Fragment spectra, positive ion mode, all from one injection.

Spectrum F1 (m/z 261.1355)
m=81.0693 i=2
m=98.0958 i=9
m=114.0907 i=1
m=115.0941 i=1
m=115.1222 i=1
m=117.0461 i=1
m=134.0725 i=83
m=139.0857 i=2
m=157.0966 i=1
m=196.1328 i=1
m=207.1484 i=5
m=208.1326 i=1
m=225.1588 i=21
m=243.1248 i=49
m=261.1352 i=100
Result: Tentative composition C12H22ClN2O2+. It comes off at 3.2 min.
Annotated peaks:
- 261.1352: C12H22ClN2O2+ precursor
- 243.1248: C12H20ClN2O+ (loss of H2O)
- 225.1588: C12H21N2O2+ (loss of HCl)
- 207.1484: C12H19N2O+ (loss of H3ClO)
- 134.0725: C6H13ClN+ (loss of C6H9NO2)
- 98.0958: C6H12N+ (loss of C6H10ClNO2)

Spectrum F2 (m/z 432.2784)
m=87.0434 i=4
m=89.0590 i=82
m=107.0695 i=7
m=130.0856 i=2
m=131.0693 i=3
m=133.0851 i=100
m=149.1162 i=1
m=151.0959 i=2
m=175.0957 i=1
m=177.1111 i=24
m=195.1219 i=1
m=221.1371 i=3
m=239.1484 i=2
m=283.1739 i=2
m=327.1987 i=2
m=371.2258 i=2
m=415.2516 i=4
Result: Likely Nonaethylene glycol, OCCOCCOCCOCCOCCOCCOCCOCCOCCO (C18H38O10, [M+NH4]+). Class: Organooxygen compounds. It comes off at 3.4 min.
Annotated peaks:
- 415.2516: C18H39O10+ (loss of NH3)
- 177.1111: C8H17O4+ (*CCOCCOCCOCCO)
- 133.0851: C6H13O3+ (*CCOCCOCCO)
- 107.0695: C4H11O3+ (*OCCOCCO)
- 89.0590: C4H9O2+ (*CCOCCO)
- 87.0434: C4H7O2+
Ranked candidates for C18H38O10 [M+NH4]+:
- Nonaethylene glycol, OCCOCCOCCOCCOCCOCCOCCOCCOCCO, p=0.88
- something else, p=0.12

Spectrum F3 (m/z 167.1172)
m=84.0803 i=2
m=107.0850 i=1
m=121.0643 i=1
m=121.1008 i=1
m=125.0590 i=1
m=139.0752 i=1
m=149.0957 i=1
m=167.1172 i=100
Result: Ion C9H15N2O+, likely [M+H]+ of C9H14N2O; structure open. It comes off at 3.2 min.
Annotated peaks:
- 167.1172: C9H15N2O+ precursor
- 121.0643: C8H9O+ (loss of CH6N2)
- 107.0850: C8H11+ (loss of CH4N2O)
- 84.0803: C5H10N+ (loss of C4H5NO)

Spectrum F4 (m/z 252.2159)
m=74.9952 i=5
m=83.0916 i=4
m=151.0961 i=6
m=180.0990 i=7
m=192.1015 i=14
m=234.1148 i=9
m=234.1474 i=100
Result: The ion is C12H30NO4+. This scan alone may not settle the call. It comes off at 4.8 min.

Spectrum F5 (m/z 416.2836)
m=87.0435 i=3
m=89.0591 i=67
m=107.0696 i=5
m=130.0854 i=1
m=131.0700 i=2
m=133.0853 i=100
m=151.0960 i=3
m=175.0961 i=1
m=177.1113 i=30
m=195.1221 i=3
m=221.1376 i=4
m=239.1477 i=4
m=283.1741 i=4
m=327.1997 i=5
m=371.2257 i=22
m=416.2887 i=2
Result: Ion C18H42NO9+, likely [M+NH4]+ of C18H38O9; structure open. Class: Organooxygen compounds. It comes off at 3.1 min.
Annotated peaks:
- 371.2257: C16H35O9+ (loss of C2H7N)
- 327.1997: C14H31O8+ (loss of C4H11NO)
- 283.1741: C12H27O7+ (loss of C6H15NO2)
- 177.1113: C8H17O4+
- 133.0853: C6H13O3+
- 107.0696: C4H11O3+
- 89.0591: C4H9O2+
Ranked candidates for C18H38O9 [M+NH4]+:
- 3,6,9,12,15,18,21,24-octaoxahexacosan-1-ol, CCOCCOCCOCCOCCOCCOCCOCCOCCO, p=0.41
- something else, p=0.59

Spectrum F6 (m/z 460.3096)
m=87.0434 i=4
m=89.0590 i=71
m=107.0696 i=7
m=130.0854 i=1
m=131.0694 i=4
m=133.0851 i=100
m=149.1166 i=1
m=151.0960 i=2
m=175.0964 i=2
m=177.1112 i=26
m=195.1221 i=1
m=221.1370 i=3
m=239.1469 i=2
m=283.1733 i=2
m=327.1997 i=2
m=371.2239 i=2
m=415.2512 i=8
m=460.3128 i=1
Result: [M+NH4]+ of C20H42O10; best candidate, uncertain: PEG-10EO, CCOCCOCCOCCOCCOCCOCCOCCOCCOCCO. Class: Organooxygen compounds. It comes off at 3.4 min.
Annotated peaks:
- 460.3128: C20H46NO10+ precursor
- 415.2512: C18H39O10+ (loss of C2H7N)
- 177.1112: C8H17O4+
- 133.0851: C6H13O3+
- 107.0696: C4H11O3+
- 89.0590: C4H9O2+
- 87.0434: C4H7O2+
Ranked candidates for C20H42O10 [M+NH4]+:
- PEG-10EO, CCOCCOCCOCCOCCOCCOCCOCCOCCOCCO, p=0.54
- something else, p=0.46

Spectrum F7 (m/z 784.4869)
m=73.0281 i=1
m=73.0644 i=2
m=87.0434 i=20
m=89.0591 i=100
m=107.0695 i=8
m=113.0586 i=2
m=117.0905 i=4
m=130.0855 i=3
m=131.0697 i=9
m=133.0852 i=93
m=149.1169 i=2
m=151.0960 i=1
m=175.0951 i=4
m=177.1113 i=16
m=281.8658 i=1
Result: Likely HO-PEG17-OH, OCCOCCOCCOCCOCCOCCOCCOCCOCCOCCOCCOCCOCCOCCOCCOCCOCCO (C34H70O18, [M+NH4]+). Class: Organooxygen compounds. It comes off at 4.6 min.
Annotated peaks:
- 177.1113: C8H17O4+ (*CCOCCOCCOCCO)
- 133.0852: C6H13O3+ (*CCOCCOCCO)
- 131.0697: C6H11O3+
- 107.0695: C4H11O3+ (*OCCOCCO)
- 89.0591: C4H9O2+ (*CCOCCO)
- 87.0434: C4H7O2+
Ranked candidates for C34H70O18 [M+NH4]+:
- HO-PEG17-OH, OCCOCCOCCOCCOCCOCCOCCOCCOCCOCCOCCOCCOCCOCCOCCOCCOCCO, p=0.87
- something else, p=0.13

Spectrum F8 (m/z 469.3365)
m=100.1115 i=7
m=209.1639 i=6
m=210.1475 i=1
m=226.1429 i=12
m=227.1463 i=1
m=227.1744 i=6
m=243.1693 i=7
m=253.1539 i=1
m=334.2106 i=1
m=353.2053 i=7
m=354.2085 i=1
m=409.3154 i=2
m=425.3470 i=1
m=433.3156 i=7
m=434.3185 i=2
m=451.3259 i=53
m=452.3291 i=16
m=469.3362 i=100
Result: Ion C24H45N4O5+, likely [M+H]+ of C24H44N4O5; structure open. It comes off at 3.8 min.
Annotated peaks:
- 469.3362: C24H45N4O5+ precursor
- 451.3259: C24H43N4O4+ (loss of H2O)
- 433.3156: C24H41N4O3+ (loss of 2 H2O)
- 353.2053: C18H29N2O5+ (loss of C6H16N2)
- 243.1693: C12H23N2O3+
- 227.1744: C12H23N2O2+
- 226.1429: C12H20NO3+
- 209.1639: C12H21N2O+
- 100.1115: C6H14N+
Ranked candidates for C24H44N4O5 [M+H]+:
- O=C1CCCCC(=O)NCCCCCCNC(=O)CC(O)CCC(=O)NCCCCCCN1 (in silico), p=0.09
- O=C1CCCCC(=O)NCCCCCCNC(=O)C(O)CCCC(=O)NCCCCCCN1 (in silico), p=0.03
- O=C1CCCCC(=O)NCCCCC(O)CNC(=O)CCCCC(=O)NCCCCCCN1 (in silico), p=0.03
- something else, p=0.85

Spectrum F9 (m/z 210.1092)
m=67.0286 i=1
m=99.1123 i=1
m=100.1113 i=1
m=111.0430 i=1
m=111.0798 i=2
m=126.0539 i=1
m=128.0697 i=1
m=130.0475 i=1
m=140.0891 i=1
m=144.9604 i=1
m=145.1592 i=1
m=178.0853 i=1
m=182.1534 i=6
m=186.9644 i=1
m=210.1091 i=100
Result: The ion is C9H17NNaO3+. This ion alone may not settle the call. It comes off at 3.5 min.

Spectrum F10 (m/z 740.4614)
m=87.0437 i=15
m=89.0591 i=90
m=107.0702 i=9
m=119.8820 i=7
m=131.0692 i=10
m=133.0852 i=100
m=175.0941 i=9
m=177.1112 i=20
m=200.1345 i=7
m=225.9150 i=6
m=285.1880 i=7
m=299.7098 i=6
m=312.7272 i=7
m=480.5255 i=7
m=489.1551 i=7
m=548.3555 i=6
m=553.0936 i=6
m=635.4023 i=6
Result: [M+NH4]+ of C32H66O17; best candidate, uncertain: HO-PEG16-OH, OCCOCCOCCOCCOCCOCCOCCOCCOCCOCCOCCOCCOCCOCCOCCOCCO. This scan alone may not settle the call. It comes off at 4.6 min.
Annotated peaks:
- 177.1112: C8H17O4+
- 133.0852: C6H13O3+
- 131.0692: C6H11O3+
- 107.0702: C4H11O3+
- 89.0591: C4H9O2+
- 87.0437: C4H7O2+
Ranked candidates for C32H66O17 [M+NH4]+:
- HO-PEG16-OH, OCCOCCOCCOCCOCCOCCOCCOCCOCCOCCOCCOCCOCCOCCOCCOCCO, p=0.59
- something else, p=0.41

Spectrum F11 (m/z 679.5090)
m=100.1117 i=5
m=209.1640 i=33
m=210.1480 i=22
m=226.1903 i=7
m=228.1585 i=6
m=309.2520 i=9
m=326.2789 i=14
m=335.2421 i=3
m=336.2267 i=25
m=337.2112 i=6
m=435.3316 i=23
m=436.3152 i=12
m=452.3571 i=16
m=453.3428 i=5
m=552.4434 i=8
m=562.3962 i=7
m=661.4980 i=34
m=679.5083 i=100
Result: Ion C36H67N6O6+, likely [M+H]+ of C36H66N6O6; structure open. Class: Lactams. It comes off at 4.9 min.
Annotated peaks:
- 679.5083: C36H67N6O6+ precursor
- 661.4980: C36H65N6O5+ (loss of H2O)
- 453.3428: C26H47NO5+•
- 452.3571: C24H46N5O3+
- 436.3152: C24H42N3O4+
- 435.3316: C24H43N4O3+
- 336.2267: C18H30N3O3+
- 326.2789: C18H36N3O2+
- 309.2520: C18H33N2O2+
- 228.1585: C12H22NO3+
- 226.1903: C12H24N3O+
- 210.1480: C12H20NO2+
- 209.1640: C12H21N2O+
- 100.1117: C6H14N+
Ranked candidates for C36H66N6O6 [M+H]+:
- O=C1CCCCC(=O)NCCCCCCNC(=O)CCCCC(=O)NCCCCCCNC(=O)CCCCC(=O)NCCCCCCN1, p=0.49
- CC(C)CC1CNC(=O)CCCCC(=O)NCC(CC(C)C)NC(=O)CCCCC(=O)NC(CC(C)C)CNC(=O)CCCCC(=O)N1 (in silico), p=0.04
- something else, p=0.47

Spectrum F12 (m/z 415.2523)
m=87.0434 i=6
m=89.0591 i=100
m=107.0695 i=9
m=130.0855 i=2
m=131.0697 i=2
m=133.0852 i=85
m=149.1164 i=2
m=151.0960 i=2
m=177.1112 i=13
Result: [M+H]+ of C18H38O10; best candidate, uncertain: Nonaethylene glycol, OCCOCCOCCOCCOCCOCCOCCOCCOCCO. Class: Organooxygen compounds. It comes off at 3.5 min.
Annotated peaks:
- 177.1112: C8H17O4+
- 133.0852: C6H13O3+
- 107.0695: C4H11O3+
- 89.0591: C4H9O2+
- 87.0434: C4H7O2+
Ranked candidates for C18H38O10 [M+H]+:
- Nonaethylene glycol, OCCOCCOCCOCCOCCOCCOCCOCCOCCO, p=0.59
- something else, p=0.41

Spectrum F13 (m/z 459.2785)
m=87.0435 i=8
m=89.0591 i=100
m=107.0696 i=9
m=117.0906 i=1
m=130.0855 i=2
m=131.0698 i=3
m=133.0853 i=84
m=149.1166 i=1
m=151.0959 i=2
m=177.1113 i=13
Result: Likely decaethylene glycol, OCCOCCOCCOCCOCCOCCOCCOCCOCCOCCO (C20H42O11, [M+H]+). Class: Organooxygen compounds. It comes off at 3.7 min.
Annotated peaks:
- 177.1113: C8H17O4+ (*CCOCCOCCOCCO)
- 133.0853: C6H13O3+ (*CCOCCOCCO)
- 107.0696: C4H11O3+ (*OCCOCCO)
- 89.0591: C4H9O2+ (*CCOCCO)
- 87.0435: C4H7O2+
Ranked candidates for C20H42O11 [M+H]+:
- decaethylene glycol, OCCOCCOCCOCCOCCOCCOCCOCCOCCOCCO, p=0.72
- something else, p=0.28

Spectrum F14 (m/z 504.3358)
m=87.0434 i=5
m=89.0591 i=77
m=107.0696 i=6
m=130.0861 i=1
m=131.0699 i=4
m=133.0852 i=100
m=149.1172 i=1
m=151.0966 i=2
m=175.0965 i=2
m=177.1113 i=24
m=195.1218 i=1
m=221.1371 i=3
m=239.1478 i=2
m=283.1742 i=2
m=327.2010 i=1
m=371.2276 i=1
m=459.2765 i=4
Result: [M+NH4]+ of C22H46O11; best candidate, uncertain: CCOCCOCCOCCOCCOCCOCCOCCOCCOCCOCCO. Class: Organooxygen compounds. It comes off at 3.6 min.
Annotated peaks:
- 459.2765: C20H43O11+ (loss of C2H7N)
- 177.1113: C8H17O4+
- 133.0852: C6H13O3+
- 107.0696: C4H11O3+
- 89.0591: C4H9O2+
- 87.0434: C4H7O2+
Ranked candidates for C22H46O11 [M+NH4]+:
- CCOCCOCCOCCOCCOCCOCCOCCOCCOCCOCCO, p=0.64
- OCCOCCOCCOCCOCCCCOCCOCCOCCOCCOCCO, p=0.03
- something else, p=0.33

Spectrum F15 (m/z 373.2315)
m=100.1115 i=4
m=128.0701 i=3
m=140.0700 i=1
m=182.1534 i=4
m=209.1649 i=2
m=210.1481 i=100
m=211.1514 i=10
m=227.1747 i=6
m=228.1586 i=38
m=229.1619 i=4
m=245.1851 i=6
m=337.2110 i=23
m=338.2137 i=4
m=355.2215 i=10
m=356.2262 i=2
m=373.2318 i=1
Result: [M+H]+ of C18H32N2O6; best candidate, uncertain: O=C(O)CCCCC(=O)NCCCCCCNC(=O)CCCCC(=O)O. It comes off at 3.9 min.
Annotated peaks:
- 373.2318: C18H33N2O6+ precursor
- 355.2215: C18H31N2O5+ (loss of H2O)
- 337.2110: C18H29N2O4+ (loss of 2 H2O)
- 245.1851: C12H25N2O3+ (loss of C6H8O3)
- 228.1586: C12H22NO3+ (loss of C6H11NO3)
- 227.1747: C12H23N2O2+ (loss of C6H10O4)
- 210.1481: C12H20NO2+ (loss of C6H13NO4)
Ranked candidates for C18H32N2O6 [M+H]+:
- O=C(O)CCCCC(=O)NCCCCCCNC(=O)CCCCC(=O)O, p=0.68
- CC1(C)OC(=O)N(CCCCCCN2C(=O)OC(C)(C)C2(C)O)C1(C)O, p=0.04
- something else, p=0.28

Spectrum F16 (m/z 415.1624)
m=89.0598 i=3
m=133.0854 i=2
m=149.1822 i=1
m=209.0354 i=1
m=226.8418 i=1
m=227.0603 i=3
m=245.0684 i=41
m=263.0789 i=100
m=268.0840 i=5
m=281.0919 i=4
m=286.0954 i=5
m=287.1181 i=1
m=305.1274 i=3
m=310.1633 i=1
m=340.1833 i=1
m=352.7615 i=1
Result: Likely metal adduct ion. It comes off at 4.6 min.

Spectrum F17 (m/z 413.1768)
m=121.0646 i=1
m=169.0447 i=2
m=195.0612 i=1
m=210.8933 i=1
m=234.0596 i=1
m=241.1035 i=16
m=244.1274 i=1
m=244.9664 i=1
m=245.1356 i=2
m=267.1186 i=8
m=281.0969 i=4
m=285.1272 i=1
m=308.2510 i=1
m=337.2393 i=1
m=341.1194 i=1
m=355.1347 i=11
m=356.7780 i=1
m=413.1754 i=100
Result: Tentative composition C18H30NaO9+. It comes off at 5.6 min.
Annotated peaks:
- 413.1754: C18H30NaO9+ precursor
- 355.1347: C15H24NaO8+ (loss of C3H6O)
- 341.1194: C14H22NaO8+ (loss of C4H8O)
- 267.1186: C12H20NaO5+ (loss of C6H10O4)
- 245.1356: C10H22NaO5+ (loss of C8H8O4)
- 241.1035: C10H18NaO5+ (loss of C8H12O4)
- 195.0612: C8H12NaO4+
- 121.0646: C8H9O+

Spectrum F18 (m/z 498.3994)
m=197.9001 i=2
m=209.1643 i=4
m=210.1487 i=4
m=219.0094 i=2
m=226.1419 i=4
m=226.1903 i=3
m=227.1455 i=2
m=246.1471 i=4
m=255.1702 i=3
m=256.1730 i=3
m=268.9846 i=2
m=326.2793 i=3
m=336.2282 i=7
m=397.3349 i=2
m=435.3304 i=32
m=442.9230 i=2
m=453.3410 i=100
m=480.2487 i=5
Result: Losses from the precursor: C2H7N to 453.3410. Formula: undetermined. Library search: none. It comes off at 4.1 min.

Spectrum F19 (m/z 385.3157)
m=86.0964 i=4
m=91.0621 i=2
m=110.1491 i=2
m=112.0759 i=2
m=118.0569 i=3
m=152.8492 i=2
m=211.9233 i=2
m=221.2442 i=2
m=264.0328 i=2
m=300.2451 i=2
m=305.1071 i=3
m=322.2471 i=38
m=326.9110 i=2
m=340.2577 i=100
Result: Losses from the precursor: C2H7N to 340.2577. Ranked ion formulas (unconfirmed): C20H41N4O3+ (score 0.44, explains 57%). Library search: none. It comes off at 3.5 min.

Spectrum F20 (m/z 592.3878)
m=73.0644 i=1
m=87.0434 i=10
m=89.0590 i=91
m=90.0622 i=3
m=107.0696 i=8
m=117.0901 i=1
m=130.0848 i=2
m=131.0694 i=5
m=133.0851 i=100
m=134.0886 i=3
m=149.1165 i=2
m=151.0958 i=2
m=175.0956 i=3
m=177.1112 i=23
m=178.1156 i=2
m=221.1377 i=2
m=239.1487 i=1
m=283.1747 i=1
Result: Ion C26H58NO13+, likely [M+NH4]+ of C26H54O13; structure open. Class: Organooxygen compounds. It comes off at 4.0 min.
Annotated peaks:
- 177.1112: C8H17O4+
- 133.0851: C6H13O3+
- 131.0694: C6H11O3+
- 107.0696: C4H11O3+
- 89.0590: C4H9O2+
- 87.0434: C4H7O2+
Ranked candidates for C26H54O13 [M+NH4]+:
- CCOCCOCCOCCOCCOCCOCCOCCOCCOCCOCCOCCOCCO, p=0.43
- OCCOCCOCCOCCOCCOCCCCOCCOCCOCCOCCOCCOCCO, p=0.05
- something else, p=0.52

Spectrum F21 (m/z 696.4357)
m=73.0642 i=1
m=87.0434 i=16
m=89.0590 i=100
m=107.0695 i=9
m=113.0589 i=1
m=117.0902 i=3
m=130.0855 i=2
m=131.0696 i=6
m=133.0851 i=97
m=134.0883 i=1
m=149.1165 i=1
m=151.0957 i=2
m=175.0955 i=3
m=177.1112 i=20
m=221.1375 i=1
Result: Likely HO-PEG15-OH, OCCOCCOCCOCCOCCOCCOCCOCCOCCOCCOCCOCCOCCOCCOCCO (C30H62O16, [M+NH4]+). Class: Organooxygen compounds. It comes off at 4.4 min.
Annotated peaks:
- 177.1112: C8H17O4+ (*CCOCCOCCOCCO)
- 133.0851: C6H13O3+ (*CCOCCOCCO)
- 131.0696: C6H11O3+
- 107.0695: C4H11O3+ (*OCCOCCO)
- 89.0590: C4H9O2+ (*CCOCCO)
- 87.0434: C4H7O2+
Ranked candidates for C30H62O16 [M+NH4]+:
- HO-PEG15-OH, OCCOCCOCCOCCOCCOCCOCCOCCOCCOCCOCCOCCOCCOCCOCCO, p=0.89
- something else, p=0.11

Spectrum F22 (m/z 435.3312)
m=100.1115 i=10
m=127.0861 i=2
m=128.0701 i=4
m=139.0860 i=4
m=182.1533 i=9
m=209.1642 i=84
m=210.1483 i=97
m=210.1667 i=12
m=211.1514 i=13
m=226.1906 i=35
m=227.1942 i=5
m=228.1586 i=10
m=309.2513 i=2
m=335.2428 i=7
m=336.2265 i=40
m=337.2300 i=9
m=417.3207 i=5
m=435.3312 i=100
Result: Ion C24H43N4O3+, likely [M+H]+ of C24H42N4O3; structure open. It comes off at 4.2 min.
Annotated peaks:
- 435.3312: C24H43N4O3+ precursor
- 417.3207: C24H41N4O2+ (loss of H2O)
- 336.2265: C18H30N3O3+ (loss of C6H13N)
- 335.2428: C18H31N4O2+ (loss of C6H12O)
- 228.1586: C12H22NO3+
- 226.1906: C12H24N3O+
- 210.1483: C12H20NO2+
- 209.1642: C12H21N2O+
- 182.1533: C11H20NO+
- 128.0701: C6H10NO2+
- 100.1115: C6H14N+

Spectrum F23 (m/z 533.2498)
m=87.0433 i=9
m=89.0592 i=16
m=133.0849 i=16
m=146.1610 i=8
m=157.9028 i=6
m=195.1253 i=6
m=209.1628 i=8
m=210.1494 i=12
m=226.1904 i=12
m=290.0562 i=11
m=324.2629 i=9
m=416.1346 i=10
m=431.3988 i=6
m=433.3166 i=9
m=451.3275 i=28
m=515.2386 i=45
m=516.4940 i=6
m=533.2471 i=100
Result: Losses from the precursor: H2O to 515.2386. Small ions: 133.0849 C6H13O3+, 89.0592 C4H9O2+, 87.0433 C4H7O2+. Possible markers: 133.0849 (polyethylene glycol unit), 89.0592 (polyethylene glycol unit). Formula: undetermined. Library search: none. It comes off at 4.9 min.

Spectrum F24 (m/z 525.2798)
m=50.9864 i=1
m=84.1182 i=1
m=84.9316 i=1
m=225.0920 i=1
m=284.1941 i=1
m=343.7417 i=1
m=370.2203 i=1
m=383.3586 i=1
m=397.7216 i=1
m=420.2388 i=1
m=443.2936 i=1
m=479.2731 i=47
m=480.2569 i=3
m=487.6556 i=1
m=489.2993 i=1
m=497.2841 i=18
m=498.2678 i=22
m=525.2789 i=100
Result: Losses from the precursor: HCN to 498.2678, CO to 497.2841, CH2O2 to 479.2731. Ranked ion formulas (unconfirmed): C26H41N2O9+ (score 0.51, explains 59%). Top candidate: [M+H]+ of C26H40N2O9. Assuming C26H41N2O9+: assigned ions: 498.2678 C25H40NO9+, 497.2841 C25H41N2O8+, 480.2569 C25H38NO8+, 479.2731 C25H39N2O7+. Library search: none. It comes off at 5.6 min.

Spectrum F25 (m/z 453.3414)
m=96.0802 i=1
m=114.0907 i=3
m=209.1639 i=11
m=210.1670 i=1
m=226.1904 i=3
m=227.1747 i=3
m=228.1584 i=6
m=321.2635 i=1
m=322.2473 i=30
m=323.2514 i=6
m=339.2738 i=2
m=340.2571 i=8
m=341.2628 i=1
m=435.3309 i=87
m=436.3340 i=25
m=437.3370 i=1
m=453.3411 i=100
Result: [M+H]+ of C24H44N4O4; best candidate, uncertain: O=C1CCCCCNC(=O)CCCCCNC(=O)CCCCCNC(=O)CCCCCN1. Class: Lactams. It comes off at 3.9 min.
Annotated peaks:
- 453.3411: C24H45N4O4+ precursor
- 435.3309: C24H43N4O3+ (loss of H2O)
- 340.2571: C18H34N3O3+ (loss of C6H11NO)
- 322.2473: C18H32N3O2+ (loss of C6H13NO2)
- 228.1584: C12H22NO3+
- 209.1639: C12H21N2O+
Ranked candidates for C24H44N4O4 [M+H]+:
- O=C1CCCCCNC(=O)CCCCCNC(=O)CCCCCNC(=O)CCCCCN1, p=0.65
- something else, p=0.35

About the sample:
Source given for the study: environmental samples
Acquired on: LTQ Orbitrap Elite
Material: sea spray aerosol on filter
Study: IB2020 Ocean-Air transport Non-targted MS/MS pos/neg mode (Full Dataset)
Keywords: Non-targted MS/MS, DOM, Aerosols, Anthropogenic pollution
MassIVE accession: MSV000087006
